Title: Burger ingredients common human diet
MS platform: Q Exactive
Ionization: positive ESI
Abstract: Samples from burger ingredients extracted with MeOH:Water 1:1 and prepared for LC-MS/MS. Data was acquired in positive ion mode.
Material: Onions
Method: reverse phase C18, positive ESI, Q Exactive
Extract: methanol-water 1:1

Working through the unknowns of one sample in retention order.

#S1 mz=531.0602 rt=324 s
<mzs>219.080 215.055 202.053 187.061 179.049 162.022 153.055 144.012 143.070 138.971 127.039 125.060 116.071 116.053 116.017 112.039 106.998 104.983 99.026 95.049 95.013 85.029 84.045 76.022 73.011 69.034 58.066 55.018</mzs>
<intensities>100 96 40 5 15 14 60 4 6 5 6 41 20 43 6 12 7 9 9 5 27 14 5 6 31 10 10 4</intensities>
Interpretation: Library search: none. No confident formula. Small ions: 153.055 C8H9O3+, 125.060 C7H9O2+, 116.071 C5H10NO2+, 112.039 C5H6NO2+, 95.013 C5H3O2+, 85.029 C4H5O2+, 69.034 C4H5O+, 58.066 C3H8N+.

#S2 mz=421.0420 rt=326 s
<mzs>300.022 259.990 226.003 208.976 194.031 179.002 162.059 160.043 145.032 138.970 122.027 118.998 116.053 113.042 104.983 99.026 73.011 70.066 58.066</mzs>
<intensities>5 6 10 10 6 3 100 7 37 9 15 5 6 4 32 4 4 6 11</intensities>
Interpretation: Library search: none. No confident formula. Small ions: 70.066 C4H8N+, 58.066 C3H8N+.

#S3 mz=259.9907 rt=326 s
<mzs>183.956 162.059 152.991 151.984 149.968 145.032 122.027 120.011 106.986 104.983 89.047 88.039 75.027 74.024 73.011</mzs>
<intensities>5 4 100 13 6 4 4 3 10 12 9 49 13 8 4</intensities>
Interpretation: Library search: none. No confident formula.

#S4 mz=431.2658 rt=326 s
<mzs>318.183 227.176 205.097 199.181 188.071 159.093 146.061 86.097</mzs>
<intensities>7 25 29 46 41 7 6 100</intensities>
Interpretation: Likely formula C23H34N4O4 ([M+H]+, ion C23H35N4O4+). (p = 0.99).
Structure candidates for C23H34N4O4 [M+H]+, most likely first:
- CC(C)CC(N)C(=O)NC(CC(C)C)C(=O)NC(Cc1c[nH]c2ccccc12)C(=O)O 17%
- CCC(C)C(N)C(=O)NC(CC(C)C)C(=O)NC(Cc1c[nH]c2ccccc12)C(=O)O 12%
- CCC(C)C(NC(=O)C(N)CC(C)C)C(=O)NC(Cc1c[nH]c2ccccc12)C(=O)O 10%
- CCC(C)C(N)C(=O)NC(C(=O)NC(Cc1c[nH]c2ccccc12)C(=O)O)C(C)CC 8%
- none of these 53%

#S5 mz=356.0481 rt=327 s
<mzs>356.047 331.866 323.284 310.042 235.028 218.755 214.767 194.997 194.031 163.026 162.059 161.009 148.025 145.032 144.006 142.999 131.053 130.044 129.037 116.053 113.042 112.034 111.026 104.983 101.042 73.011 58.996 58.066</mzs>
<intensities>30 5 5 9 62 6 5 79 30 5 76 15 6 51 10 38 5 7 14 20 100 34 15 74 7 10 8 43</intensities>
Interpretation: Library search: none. No confident formula. Small ions: 58.066 C3H8N+.

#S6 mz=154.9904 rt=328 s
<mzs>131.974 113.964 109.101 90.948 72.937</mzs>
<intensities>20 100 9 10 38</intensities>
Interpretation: Likely inorganic or metal-containing ion. (p = 0.80)

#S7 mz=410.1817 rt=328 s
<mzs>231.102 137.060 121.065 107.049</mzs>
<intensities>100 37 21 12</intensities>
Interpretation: Tentatively Dihydroresveratrol 3-O-glucoside, OCC1OC(Oc2cc(O)cc(CCc3ccc(O)cc3)c2)C(O)C(O)C1O or a related isomer (C20H24O8, [M+NH4]+). (p = 0.52).
Structure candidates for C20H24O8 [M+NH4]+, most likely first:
- Dihydroresveratrol 3-O-glucoside, OCC1OC(Oc2cc(O)cc(CCc3ccc(O)cc3)c2)C(O)C(O)C1O 27%
- OCC1OC(Oc2ccc(CCc3cc(O)cc(O)c3)cc2)C(O)C(O)C1O 5%
- none of these 68%

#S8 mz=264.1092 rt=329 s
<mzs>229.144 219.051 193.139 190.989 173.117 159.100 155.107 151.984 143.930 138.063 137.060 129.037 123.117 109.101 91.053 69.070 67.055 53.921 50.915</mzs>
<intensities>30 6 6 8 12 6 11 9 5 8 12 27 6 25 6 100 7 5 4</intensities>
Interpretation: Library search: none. No confident formula. Small ions: 173.117 C9H17O3+, 155.107 C9H15O2+, 109.101 C8H13+, 69.070 C5H9+, 67.055 C5H7+.

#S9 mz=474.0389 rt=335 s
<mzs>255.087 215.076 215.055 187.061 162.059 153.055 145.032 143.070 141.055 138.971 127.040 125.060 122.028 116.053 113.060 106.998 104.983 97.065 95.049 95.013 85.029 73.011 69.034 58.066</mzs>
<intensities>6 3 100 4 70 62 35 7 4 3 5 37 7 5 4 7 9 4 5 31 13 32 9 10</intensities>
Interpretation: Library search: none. No confident formula. Small ions: 153.055 C8H9O3+, 143.070 C7H11O3+, 125.060 C7H9O2+, 95.049 C6H7O+, 95.013 C5H3O2+, 85.029 C4H5O2+, 69.034 C4H5O+, 58.066 C3H8N+.

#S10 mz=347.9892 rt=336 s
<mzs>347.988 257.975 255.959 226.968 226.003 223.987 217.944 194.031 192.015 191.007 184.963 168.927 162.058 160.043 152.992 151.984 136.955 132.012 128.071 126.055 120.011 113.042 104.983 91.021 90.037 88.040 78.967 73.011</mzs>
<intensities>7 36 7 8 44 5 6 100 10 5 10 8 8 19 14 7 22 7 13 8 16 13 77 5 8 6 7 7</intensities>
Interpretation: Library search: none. No confident formula. Small ions: 128.071 C6H10NO2+, 126.055 C6H8NO2+, 88.040 C3H6NO2+.

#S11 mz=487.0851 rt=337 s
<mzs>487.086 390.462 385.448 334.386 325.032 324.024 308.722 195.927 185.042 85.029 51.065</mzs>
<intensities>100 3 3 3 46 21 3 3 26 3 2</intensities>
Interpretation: Tentatively Hyperoside, O=c1c(OC2OC(CO)C(O)C(O)C2O)c(-c2ccc(O)c(O)c2)oc2cc(O)cc(O)c12 or a related isomer (C21H20O12, [M+Na]+). Likely class: Flavonoids. (p = 0.63).
Structure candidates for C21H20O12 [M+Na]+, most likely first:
- Hyperoside, O=c1c(OC2OC(CO)C(O)C(O)C2O)c(-c2ccc(O)c(O)c2)oc2cc(O)cc(O)c12 63%
- Isoquercitroside, O=c1c(OC2OC(C(O)CO)C(O)C2O)c(-c2ccc(O)c(O)c2)oc2cc(O)cc(O)c12 8%
- none of these 29%

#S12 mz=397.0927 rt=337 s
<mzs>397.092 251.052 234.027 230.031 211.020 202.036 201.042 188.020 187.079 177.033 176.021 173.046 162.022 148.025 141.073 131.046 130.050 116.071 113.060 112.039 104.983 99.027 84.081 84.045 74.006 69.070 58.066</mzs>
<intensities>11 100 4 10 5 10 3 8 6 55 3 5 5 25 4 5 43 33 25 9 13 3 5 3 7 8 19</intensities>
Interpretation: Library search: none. No confident formula. Small ions: 130.050 C5H8NO3+, 116.071 C5H10NO2+, 113.060 C6H9O2+, 112.039 C5H6NO2+, 69.070 C5H9+, 58.066 C3H8N+.

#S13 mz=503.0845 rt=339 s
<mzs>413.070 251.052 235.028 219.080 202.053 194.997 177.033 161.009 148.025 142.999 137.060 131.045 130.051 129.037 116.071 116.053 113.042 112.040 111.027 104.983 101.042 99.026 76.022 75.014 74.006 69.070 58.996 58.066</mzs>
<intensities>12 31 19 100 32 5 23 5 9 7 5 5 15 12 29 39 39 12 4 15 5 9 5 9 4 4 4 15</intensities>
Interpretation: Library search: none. No confident formula. Small ions: 116.071 C5H10NO2+, 112.040 C5H6NO2+.

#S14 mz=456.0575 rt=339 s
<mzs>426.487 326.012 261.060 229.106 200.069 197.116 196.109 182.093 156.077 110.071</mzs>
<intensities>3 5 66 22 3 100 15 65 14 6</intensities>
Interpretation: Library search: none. Candidate ion formulas, none certain: C13H20N3O11P2+ (score 0.28, explains 86%). Small ions: 156.077 C6H10N3O2+, 110.071 C5H8N3+.

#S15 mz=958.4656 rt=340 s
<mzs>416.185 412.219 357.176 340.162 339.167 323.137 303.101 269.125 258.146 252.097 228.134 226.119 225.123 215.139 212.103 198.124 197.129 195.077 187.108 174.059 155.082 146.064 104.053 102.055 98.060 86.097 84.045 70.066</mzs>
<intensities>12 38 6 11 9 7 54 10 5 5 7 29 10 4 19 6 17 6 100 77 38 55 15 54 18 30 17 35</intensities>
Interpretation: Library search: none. No confident formula. Small ions: 155.082 C7H11N2O2+, 102.055 C4H8NO2+, 98.060 C5H8NO+, 86.097 C5H12N+, 84.045 C4H6NO+, 70.066 C4H8N+. Possible markers: 86.097 (leucine or isoleucine immonium), 84.045 (glutamate or glutamine fragment), 70.066 (proline immonium).

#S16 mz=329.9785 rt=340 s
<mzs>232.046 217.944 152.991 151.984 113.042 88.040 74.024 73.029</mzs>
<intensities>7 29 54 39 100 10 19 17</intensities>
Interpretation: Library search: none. No confident formula. Small ions: 88.040 C3H6NO2+, 74.024 C2H4NO2+, 73.029 C3H5O2+.

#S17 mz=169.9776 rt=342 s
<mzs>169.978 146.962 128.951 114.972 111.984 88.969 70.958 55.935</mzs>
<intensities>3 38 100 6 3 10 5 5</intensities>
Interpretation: Likely inorganic or metal-containing ion. (p = 0.80)

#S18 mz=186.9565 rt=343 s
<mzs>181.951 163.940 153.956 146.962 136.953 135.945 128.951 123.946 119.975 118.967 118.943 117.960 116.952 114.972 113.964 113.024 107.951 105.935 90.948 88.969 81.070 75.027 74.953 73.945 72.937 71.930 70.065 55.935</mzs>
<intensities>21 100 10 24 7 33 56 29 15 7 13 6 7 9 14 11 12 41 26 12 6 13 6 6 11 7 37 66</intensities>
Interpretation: Likely inorganic or metal-containing ion. (p = 0.80)

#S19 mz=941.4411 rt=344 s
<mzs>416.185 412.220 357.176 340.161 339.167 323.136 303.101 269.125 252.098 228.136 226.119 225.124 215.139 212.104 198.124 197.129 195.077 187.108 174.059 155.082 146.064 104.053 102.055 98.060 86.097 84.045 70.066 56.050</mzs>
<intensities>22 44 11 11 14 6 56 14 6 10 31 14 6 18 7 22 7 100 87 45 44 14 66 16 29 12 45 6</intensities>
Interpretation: Best ion formula, uncertain: C40H65N10O14S+. (p = 0.54)
